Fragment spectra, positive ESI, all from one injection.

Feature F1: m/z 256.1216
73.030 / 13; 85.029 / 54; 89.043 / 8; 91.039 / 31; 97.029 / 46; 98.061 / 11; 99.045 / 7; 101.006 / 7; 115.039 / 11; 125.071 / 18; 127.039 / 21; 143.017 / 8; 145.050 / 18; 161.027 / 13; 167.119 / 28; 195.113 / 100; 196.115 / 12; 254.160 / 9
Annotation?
Composition C9H22NO5S+; not identified further. Estimated probability 0.97. Retention time: 39 s.
Fragment ions: 85.029 = C4H5O2+; 89.043 = C4H9S+; 91.039 = C3H7O3+; 97.029 = C5H5O2+; 99.045 = C5H7O2+; 101.006 = C4H5OS+; 115.039 = C5H7O3+; 127.039 = C6H7O3+; 143.017 = C6H7O2S+; 145.050 = C6H9O4+; 161.027 = C6H9O3S+ (loss of C3H13NO2)

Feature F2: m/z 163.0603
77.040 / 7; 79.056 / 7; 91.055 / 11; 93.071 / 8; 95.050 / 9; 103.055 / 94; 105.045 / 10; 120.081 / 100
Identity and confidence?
Low-mass fragments fit 105.045 C6H5N2+. No confident formula. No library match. Retention time: 40 s.

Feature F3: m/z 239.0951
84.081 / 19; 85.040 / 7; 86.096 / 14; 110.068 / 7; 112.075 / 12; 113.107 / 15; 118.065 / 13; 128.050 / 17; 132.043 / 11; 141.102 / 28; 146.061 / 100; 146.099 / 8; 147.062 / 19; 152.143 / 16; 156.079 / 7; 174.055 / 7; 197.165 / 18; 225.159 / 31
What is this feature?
Low-mass fragments fit 86.096 C5H12N+, 85.040 C3H5N2O+, 84.081 C5H10N+. Commonly read as 84.081 (lysine or pipecolate immonium), though other structures fit. No confident formula. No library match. Retention time: 41 s.

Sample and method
Organism: Escherichia coli
MS platform: impact HD
Study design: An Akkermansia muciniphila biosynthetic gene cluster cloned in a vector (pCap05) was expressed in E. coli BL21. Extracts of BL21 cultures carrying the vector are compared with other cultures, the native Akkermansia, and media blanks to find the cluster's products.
Sample metadata: extract: methanol-water (4:1)
Title: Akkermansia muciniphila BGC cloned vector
